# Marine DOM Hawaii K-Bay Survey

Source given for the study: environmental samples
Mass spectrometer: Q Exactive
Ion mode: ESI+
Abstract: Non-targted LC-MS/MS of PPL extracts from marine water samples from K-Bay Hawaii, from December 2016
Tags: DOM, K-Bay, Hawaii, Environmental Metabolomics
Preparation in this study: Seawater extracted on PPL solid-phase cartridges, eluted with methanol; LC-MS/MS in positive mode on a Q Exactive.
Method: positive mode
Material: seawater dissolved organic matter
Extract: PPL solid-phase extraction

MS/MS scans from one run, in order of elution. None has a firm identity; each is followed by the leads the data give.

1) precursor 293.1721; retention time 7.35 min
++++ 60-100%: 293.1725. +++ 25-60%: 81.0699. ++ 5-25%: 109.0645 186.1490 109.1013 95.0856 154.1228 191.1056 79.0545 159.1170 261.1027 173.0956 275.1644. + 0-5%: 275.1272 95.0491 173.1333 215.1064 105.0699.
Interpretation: Ion formula probably C15H26NaO4+. Confidence 0.60.
Peaks: m/z 79.0545 C6H7+ | m/z 81.0699 C6H9+ | m/z 95.0491 C6H7O+ | m/z 95.0856 C7H11+ | m/z 105.0699 C8H9+ | m/z 109.0645 C7H9O+ | m/z 109.1013 C8H13+ | m/z 159.1170 C12H15+ | m/z 173.0956 C12H13O+ | m/z 173.1333 C13H17+ | m/z 293.1725 C15H26NaO4+ precursor

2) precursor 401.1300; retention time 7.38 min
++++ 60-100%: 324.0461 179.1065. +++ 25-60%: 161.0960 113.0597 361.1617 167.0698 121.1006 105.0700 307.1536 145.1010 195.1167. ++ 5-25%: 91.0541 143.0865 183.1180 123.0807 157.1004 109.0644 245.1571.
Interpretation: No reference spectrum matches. Formula candidates: C15H21N4O9+ (score 0.21, explains 86%); C17H26N2O5PS+ (score 0.09, explains 95%). Fragments with one fitting formula: 145.1010 C11H13+, 143.0865 C11H11+, 105.0700 C8H9+, 91.0541 C7H7+. Possible markers: 91.0541 (benzyl or tropylium).

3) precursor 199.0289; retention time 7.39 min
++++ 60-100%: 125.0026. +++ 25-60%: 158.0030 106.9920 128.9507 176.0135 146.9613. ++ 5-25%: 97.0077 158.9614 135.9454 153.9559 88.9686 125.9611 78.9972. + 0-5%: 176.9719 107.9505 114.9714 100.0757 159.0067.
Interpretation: Reads as inorganic or metal-containing ion. This scan alone may not settle the call. Confidence 0.75.

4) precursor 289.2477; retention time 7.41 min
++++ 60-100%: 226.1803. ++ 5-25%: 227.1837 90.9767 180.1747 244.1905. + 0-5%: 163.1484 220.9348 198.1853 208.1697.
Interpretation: Ion formula probably C15H33N2O3+. Confidence 0.61.
Peaks: m/z 163.1484 C12H19+ | m/z 180.1747 C12H22N+ | m/z 226.1803 C13H24NO2+ (C2H9NO lost) | m/z 244.1905 C13H26NO3+ (C2H7N lost)

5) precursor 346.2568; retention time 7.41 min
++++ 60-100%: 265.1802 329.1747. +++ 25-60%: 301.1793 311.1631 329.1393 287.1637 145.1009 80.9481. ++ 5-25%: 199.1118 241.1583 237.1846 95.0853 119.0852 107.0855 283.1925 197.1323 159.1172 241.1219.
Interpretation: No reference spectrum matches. Formula: undetermined. Fragments with one fitting formula: 159.1172 C12H15+, 145.1009 C11H13+, 119.0852 C9H11+, 107.0855 C8H11+, 95.0853 C7H11+.

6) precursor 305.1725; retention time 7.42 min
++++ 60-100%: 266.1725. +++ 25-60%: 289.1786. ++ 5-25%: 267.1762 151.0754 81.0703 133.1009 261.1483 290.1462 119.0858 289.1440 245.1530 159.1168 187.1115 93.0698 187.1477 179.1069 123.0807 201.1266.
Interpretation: Ion formula probably C18H25O4+. This scan alone may not settle the call. Some main peaks are unassigned, so the spectrum may be mixed.

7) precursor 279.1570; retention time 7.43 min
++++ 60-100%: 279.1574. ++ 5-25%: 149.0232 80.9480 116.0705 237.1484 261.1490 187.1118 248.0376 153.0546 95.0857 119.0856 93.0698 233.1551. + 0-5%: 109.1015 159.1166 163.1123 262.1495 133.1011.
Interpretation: Ion formula probably C16H23O4+. This scan alone may not settle the call. Confidence 0.76.
Peaks: m/z 93.0698 C7H9+ | m/z 95.0857 C7H11+ | m/z 109.1015 C8H13+ | m/z 119.0856 C9H11+ | m/z 133.1011 C10H13+ | m/z 149.0232 C8H5O3+ | m/z 153.0546 C8H9O3+ | m/z 159.1166 C12H15+ | m/z 163.1123 C11H15O+ | m/z 187.1118 C13H15O+ (C3H8O3 lost) | m/z 233.1551 C15H21O2+ (CH2O2 lost) | m/z 237.1484 C14H21O3+ (C2H2O lost) | m/z 261.1490 C16H21O3+ (H2O lost) | m/z 279.1574 C16H23O4+ precursor

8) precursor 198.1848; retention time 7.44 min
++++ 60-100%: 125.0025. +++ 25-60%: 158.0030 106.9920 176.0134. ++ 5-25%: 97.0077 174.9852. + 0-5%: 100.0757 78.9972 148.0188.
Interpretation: Composition C12H24NO+; not identified further. This scan alone may not settle the call. Some main peaks are unassigned, so the spectrum may be mixed.
